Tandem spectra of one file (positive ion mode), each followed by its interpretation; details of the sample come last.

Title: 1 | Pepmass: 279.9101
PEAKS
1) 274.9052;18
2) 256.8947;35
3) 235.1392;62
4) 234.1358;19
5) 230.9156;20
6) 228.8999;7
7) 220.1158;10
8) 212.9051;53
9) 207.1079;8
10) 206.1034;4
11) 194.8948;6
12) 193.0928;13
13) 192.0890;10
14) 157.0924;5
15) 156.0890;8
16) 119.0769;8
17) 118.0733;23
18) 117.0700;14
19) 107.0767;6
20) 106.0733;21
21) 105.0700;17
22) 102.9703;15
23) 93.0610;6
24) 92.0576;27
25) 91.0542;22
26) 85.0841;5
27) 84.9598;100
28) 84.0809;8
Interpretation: Reads as inorganic or metal-containing ion. This scan alone may not settle the call. (p = 0.77).

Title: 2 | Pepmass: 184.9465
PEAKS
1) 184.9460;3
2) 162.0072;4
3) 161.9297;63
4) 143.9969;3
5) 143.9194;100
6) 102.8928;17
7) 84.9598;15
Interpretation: Reads as inorganic or metal-containing ion. (p = 0.80).

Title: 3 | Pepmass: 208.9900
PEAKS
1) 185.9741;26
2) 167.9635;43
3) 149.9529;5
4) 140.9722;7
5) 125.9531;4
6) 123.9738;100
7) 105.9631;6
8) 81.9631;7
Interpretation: Reads as inorganic or metal-containing ion. (p = 0.80).

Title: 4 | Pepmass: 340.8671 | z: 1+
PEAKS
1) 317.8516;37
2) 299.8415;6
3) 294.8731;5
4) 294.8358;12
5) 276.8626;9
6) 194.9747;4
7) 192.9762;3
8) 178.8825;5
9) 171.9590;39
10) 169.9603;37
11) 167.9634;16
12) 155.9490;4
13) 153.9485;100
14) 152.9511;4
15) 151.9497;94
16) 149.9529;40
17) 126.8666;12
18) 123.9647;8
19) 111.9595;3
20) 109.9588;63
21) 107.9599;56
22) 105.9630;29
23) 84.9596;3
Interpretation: Reads as inorganic or metal-containing ion. (p = 0.80).

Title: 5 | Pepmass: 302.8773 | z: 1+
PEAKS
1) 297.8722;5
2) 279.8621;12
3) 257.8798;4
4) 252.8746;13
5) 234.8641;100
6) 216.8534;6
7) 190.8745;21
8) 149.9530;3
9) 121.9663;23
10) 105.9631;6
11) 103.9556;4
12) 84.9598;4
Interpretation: Reads as inorganic or metal-containing ion. (p = 0.80).

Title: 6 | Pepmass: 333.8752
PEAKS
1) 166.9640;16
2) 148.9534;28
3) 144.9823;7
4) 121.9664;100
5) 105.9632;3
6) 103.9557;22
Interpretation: Reads as inorganic or metal-containing ion. (p = 0.80).

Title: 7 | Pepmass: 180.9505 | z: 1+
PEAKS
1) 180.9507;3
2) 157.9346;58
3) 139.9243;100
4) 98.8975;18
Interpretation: Reads as inorganic or metal-containing ion. (p = 0.80).

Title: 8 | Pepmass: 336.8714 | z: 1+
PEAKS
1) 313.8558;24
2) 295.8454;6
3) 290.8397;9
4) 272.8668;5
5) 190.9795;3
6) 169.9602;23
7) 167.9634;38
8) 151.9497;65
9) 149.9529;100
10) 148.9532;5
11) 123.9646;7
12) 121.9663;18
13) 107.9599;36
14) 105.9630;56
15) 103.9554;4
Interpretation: Reads as inorganic or metal-containing ion. (p = 0.80).

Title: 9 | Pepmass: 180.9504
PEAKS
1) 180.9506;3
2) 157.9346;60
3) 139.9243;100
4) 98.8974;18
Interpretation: Reads as inorganic or metal-containing ion. (p = 0.80).

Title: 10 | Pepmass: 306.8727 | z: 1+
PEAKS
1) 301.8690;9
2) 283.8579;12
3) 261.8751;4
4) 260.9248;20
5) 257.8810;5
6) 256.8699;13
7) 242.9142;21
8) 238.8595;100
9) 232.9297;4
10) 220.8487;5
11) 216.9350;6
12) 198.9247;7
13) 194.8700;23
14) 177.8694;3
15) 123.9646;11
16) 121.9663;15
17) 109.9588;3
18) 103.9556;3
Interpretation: Reads as inorganic or metal-containing ion. (p = 0.80).

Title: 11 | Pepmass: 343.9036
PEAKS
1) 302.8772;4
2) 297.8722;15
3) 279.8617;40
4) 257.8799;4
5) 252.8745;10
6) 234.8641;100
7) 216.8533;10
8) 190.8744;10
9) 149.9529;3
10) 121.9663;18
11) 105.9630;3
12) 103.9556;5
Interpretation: Reads as inorganic or metal-containing ion. (p = 0.80).

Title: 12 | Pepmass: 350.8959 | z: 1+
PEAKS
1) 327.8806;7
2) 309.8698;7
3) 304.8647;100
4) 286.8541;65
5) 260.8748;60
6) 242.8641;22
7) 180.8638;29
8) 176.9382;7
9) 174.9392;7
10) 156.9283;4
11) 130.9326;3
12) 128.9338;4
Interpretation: Reads as inorganic or metal-containing ion. (p = 0.80).

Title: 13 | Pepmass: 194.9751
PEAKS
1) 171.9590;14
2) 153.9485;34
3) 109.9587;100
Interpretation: Reads as inorganic or metal-containing ion. (p = 0.80).

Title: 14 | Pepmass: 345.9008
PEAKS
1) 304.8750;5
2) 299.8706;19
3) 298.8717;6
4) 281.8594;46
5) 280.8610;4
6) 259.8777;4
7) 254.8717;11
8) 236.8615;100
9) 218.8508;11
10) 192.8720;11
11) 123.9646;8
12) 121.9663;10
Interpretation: Reads as inorganic or metal-containing ion. (p = 0.80).

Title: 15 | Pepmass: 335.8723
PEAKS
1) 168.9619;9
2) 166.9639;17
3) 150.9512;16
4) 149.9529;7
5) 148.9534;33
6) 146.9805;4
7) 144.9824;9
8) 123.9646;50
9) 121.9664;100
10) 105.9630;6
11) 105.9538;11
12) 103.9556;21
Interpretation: Reads as inorganic or metal-containing ion. (p = 0.80).

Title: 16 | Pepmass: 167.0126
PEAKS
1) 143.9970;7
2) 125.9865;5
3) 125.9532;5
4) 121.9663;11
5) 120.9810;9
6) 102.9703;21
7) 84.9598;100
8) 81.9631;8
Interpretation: Reads as inorganic or metal-containing ion. (p = 0.80).

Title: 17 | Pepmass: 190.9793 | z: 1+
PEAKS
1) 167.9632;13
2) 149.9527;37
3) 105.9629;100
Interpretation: Reads as inorganic or metal-containing ion. (p = 0.80).

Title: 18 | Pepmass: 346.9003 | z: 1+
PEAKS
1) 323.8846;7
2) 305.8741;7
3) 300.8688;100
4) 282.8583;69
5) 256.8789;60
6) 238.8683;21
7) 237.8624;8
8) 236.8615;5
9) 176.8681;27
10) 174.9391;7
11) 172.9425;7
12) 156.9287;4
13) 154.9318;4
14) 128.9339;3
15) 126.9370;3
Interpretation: Reads as inorganic or metal-containing ion. (p = 0.80).

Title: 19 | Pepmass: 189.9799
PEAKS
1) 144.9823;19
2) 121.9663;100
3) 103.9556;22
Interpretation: Reads as inorganic or metal-containing ion. (p = 0.80).

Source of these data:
Instrument: Q Exactive
Preparation in this study: Sponge extracts analyzed on a Q Exactive in positive ESI mode, with or without post-column metal infusion.
This injection: method: positive mode, Fe/Cu/Zn infusion; run type: pooled QC
Project: 06102022 QE pos-mode
MassIVE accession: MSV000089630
